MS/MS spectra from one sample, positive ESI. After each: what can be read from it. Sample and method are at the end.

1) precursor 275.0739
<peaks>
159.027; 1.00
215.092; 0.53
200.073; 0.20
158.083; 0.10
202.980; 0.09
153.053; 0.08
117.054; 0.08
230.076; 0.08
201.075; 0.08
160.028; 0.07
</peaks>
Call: By mass alone: 117.054 C5H9O3+. Eluted at 0.5 min.

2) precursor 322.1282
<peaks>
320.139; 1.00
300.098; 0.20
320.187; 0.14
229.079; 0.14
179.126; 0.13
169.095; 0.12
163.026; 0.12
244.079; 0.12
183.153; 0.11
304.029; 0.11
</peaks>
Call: Ion formula probably C17H16N5O2+. This scan alone may not settle the call. Eluted at 2.1 min.

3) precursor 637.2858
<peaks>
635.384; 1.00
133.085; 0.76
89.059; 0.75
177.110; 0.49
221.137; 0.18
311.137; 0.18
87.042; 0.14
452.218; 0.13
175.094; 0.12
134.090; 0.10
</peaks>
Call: Ion formula probably C32H45O13+. This spectrum alone may not be enough to confirm it. Eluted at 3.0 min.

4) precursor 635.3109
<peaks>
635.312; 1.00 C39H43N2O6+ (precursor)
349.143; 0.73 C22H21O4+
367.154; 0.57 C22H23O5+
510.225; 0.54 C32H32NO5+
206.049; 0.40
331.135; 0.35 C25H17N+•
633.383; 0.32
385.153; 0.25 C24H21N2O3+
224.059; 0.23 C13H8N2O2+•
368.151; 0.14 C24H20N2O2+•
</peaks>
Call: Ion formula probably C39H43N2O6+. Eluted at 4.8 min.

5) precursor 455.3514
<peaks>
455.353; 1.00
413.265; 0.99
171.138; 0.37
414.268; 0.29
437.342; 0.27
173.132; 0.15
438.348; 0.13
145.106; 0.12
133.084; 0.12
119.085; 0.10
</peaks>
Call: The ion is C30H47O3+. Eluted at 5.1 min.

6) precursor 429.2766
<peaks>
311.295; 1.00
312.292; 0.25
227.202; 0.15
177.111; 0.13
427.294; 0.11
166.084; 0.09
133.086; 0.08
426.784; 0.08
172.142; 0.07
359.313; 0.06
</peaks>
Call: By mass alone: 133.086 C6H13O3+. Eluted at 8.0 min.

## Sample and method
Organism: Homo sapiens
Mass spectrometer: maXis impact HD
Preparation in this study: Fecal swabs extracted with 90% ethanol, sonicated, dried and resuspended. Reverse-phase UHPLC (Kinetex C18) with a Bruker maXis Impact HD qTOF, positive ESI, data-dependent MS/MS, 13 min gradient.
Material: stool (fecal swab)
Extract: 90% ethanol-water
Method: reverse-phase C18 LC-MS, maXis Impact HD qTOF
Study: American Gut Phase 1 - Metabolomics
